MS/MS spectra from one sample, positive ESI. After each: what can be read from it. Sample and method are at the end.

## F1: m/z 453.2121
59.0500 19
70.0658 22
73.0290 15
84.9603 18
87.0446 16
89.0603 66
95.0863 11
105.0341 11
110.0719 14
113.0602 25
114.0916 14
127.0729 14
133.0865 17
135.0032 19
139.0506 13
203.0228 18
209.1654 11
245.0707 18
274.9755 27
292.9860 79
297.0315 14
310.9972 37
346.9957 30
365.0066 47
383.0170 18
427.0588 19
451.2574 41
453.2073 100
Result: Low-mass fragments fit 133.0865 C6H13O3+, 113.0602 C6H9O2+, 89.0603 C4H9O2+, 87.0446 C4H7O2+, 70.0658 C4H8N+. Commonly read as 133.0865 (polyethylene glycol unit), 89.0603 (polyethylene glycol unit), 70.0658 (proline immonium), though other structures fit. No formula scored well. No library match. Retention 19.4 min.

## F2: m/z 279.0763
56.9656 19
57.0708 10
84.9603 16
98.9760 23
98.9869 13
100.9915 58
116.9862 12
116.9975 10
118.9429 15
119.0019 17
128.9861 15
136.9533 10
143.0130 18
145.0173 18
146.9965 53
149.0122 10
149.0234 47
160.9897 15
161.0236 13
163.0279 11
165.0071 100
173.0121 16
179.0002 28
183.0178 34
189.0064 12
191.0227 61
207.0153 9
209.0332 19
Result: Reads as calcium adduct ion (CaC10H18NO4Na+). Retention 19.4 min.

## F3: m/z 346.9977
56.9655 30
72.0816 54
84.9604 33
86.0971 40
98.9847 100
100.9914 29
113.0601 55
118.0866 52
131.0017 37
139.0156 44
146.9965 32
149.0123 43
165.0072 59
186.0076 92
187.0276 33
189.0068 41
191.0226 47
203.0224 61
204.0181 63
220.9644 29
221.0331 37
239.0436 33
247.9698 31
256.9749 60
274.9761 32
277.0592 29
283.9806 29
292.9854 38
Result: Low-mass fragments fit 118.0866 C5H12NO2+, 113.0601 C6H9O2+, 86.0971 C5H12N+, 72.0816 C4H10N+. Commonly read as 86.0971 (leucine or isoleucine immonium), though other structures fit. No formula scored well. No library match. Retention 19.4 min.

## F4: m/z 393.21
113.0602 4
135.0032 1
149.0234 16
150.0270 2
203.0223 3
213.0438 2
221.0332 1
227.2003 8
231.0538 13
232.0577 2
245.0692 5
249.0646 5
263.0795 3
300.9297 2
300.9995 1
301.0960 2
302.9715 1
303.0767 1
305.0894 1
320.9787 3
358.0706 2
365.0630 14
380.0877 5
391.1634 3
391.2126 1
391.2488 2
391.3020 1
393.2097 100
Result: Low-mass fragments fit 113.0602 C6H9O2+. No formula scored well. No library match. Retention 19.4 min.

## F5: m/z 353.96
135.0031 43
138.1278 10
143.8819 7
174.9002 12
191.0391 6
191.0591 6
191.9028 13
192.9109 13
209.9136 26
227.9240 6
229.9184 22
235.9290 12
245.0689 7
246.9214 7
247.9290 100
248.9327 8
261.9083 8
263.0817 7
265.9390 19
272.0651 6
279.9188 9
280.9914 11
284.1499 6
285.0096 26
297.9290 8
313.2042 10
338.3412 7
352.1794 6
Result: Likely inorganic or metal-containing ion. Retention 19.4 min.

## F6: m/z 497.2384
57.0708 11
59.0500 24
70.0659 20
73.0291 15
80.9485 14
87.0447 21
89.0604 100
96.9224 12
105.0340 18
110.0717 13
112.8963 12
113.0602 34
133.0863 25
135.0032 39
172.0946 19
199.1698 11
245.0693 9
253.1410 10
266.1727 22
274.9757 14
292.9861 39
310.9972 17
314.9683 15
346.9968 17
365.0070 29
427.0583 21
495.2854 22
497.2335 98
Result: Low-mass fragments fit 133.0863 C6H13O3+, 113.0602 C6H9O2+, 89.0604 C4H9O2+, 87.0447 C4H7O2+, 70.0659 C4H8N+. Commonly read as 133.0863 (polyethylene glycol unit), 89.0604 (polyethylene glycol unit), 70.0659 (proline immonium), though other structures fit. No formula scored well. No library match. Retention 19.4 min.

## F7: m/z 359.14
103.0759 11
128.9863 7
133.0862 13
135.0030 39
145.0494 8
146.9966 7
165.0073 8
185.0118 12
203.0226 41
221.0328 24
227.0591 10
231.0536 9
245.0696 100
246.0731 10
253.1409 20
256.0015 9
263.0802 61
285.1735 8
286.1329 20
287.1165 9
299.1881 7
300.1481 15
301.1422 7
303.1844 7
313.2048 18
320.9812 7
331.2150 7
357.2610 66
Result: Low-mass fragments fit 133.0862 C6H13O3+, 103.0759 C5H11O2+. No formula scored well. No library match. Retention 19.4 min.

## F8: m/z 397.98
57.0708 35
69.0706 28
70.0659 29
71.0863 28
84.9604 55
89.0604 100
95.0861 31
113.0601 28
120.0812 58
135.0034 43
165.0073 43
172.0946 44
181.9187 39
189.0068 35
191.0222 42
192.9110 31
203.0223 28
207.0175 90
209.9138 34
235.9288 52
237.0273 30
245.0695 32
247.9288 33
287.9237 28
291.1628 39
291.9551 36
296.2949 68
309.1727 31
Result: Low-mass fragments fit 120.0812 C8H10N+, 95.0861 C7H11+, 89.0604 C4H9O2+, 71.0863 C5H11+, 70.0659 C4H8N+. Commonly read as 120.0812 (phenylalanine immonium), 89.0604 (polyethylene glycol unit), 70.0659 (proline immonium), though other structures fit. No formula scored well. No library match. Retention 19.4 min.

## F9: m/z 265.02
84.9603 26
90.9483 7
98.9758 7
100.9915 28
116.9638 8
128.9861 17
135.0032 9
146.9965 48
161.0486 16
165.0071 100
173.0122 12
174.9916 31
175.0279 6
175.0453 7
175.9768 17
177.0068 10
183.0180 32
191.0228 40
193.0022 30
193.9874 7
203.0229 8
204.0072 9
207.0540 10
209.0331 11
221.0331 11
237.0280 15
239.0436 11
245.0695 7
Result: Likely metal adduct ion. Retention 19.4 min.

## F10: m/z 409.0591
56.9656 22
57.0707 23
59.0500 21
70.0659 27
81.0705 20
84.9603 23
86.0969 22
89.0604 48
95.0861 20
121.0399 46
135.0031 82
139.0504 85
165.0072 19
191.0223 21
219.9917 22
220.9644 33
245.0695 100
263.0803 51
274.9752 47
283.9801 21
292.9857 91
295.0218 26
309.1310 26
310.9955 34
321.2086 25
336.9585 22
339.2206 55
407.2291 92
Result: Low-mass fragments fit 139.0504 C6H7N2O2+, 89.0604 C4H9O2+, 86.0969 C5H12N+, 70.0659 C4H8N+, 59.0500 C3H7O+. Commonly read as 89.0604 (polyethylene glycol unit), 86.0969 (leucine or isoleucine immonium), 70.0659 (proline immonium), though other structures fit. No formula scored well. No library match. Retention 19.4 min.

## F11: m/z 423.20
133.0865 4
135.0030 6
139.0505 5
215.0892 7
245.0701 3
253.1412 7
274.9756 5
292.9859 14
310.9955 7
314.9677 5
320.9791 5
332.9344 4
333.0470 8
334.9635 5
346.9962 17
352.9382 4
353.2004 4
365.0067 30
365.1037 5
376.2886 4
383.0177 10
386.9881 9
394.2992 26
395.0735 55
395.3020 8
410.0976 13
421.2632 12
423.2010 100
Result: Low-mass fragments fit 139.0505 C6H7N2O2+, 133.0865 C6H13O3+. No formula scored well. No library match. Retention 19.4 min.

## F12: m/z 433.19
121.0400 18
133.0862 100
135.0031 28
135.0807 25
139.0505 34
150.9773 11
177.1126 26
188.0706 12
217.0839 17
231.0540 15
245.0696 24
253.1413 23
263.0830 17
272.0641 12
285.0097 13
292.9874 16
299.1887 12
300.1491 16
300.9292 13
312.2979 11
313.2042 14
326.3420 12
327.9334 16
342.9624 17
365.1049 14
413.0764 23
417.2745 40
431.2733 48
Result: Low-mass fragments fit 139.0505 C6H7N2O2+, 135.0807 C9H11O+, 133.0862 C6H13O3+. Commonly read as 133.0862 (polyethylene glycol unit), though other structures fit. No formula scored well. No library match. Retention 19.4 min.

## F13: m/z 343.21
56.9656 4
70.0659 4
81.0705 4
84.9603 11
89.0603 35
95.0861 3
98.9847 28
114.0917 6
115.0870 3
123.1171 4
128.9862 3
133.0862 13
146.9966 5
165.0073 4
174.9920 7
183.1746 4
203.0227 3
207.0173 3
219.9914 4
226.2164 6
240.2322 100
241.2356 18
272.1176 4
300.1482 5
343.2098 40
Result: Low-mass fragments fit 133.0862 C6H13O3+, 114.0917 C6H12NO+, 89.0603 C4H9O2+. Commonly read as 89.0603 (polyethylene glycol unit), though other structures fit. No formula scored well. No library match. Retention 19.4 min.

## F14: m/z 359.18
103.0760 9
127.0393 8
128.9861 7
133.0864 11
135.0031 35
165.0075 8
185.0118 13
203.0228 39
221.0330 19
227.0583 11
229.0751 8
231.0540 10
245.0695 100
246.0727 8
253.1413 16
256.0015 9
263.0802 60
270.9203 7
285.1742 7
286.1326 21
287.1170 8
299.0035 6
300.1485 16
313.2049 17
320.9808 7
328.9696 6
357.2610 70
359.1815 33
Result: Low-mass fragments fit 133.0864 C6H13O3+, 127.0393 C6H7O3+, 103.0760 C5H11O2+. No formula scored well. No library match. Retention 19.4 min.

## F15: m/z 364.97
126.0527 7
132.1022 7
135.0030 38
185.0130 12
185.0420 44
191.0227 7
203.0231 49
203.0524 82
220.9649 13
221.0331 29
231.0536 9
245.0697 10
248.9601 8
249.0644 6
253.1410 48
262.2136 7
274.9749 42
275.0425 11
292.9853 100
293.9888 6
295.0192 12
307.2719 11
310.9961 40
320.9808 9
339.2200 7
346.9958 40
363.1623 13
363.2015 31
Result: Low-mass fragments fit 132.1022 C6H14NO2+. No formula scored well. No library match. Retention 19.4 min.

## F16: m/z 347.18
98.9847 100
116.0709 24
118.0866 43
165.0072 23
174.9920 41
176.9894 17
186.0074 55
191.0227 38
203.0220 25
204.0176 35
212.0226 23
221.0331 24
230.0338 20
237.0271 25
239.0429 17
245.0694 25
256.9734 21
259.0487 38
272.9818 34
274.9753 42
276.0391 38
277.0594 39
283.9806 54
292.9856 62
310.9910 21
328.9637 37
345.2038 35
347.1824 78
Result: Low-mass fragments fit 118.0866 C5H12NO2+, 116.0709 C5H10NO2+. No formula scored well. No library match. Retention 19.4 min.

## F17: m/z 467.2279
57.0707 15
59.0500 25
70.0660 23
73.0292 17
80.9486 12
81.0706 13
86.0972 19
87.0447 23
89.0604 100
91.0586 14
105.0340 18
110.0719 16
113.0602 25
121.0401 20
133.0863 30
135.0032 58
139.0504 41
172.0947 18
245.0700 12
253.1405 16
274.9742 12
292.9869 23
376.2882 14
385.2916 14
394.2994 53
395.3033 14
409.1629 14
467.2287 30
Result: Low-mass fragments fit 139.0504 C6H7N2O2+, 133.0863 C6H13O3+, 113.0602 C6H9O2+, 89.0604 C4H9O2+, 87.0447 C4H7O2+. Commonly read as 133.0863 (polyethylene glycol unit), 89.0604 (polyethylene glycol unit), though other structures fit. No formula scored well. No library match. Retention 19.5 min.

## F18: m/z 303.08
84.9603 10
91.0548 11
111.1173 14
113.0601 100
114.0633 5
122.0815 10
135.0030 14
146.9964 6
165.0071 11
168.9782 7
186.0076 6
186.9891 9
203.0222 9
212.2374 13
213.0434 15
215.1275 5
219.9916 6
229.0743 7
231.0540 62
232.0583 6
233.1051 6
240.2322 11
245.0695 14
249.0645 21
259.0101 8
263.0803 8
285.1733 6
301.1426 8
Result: Low-mass fragments fit 122.0815 C4H12NO3+, 113.0601 C6H9O2+, 91.0548 C7H7+. No formula scored well. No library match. Retention 19.5 min.

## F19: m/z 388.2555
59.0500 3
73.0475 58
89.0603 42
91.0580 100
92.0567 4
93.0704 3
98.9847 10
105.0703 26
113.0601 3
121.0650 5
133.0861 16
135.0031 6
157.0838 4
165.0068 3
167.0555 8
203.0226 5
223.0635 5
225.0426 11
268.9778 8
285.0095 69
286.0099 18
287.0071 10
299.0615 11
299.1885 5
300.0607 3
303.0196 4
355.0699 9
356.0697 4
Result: Low-mass fragments fit 133.0861 C6H13O3+, 105.0703 C8H9+, 89.0603 C4H9O2+. Commonly read as 133.0861 (polyethylene glycol unit), 89.0603 (polyethylene glycol unit), though other structures fit. No formula scored well. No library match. Retention 19.5 min.

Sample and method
Organism: Theonella swinhoei
Instrument: Q Exactive
Preparation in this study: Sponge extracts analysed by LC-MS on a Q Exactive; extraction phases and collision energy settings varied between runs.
Project: Theonella swinhoei (white chemotype)
MassIVE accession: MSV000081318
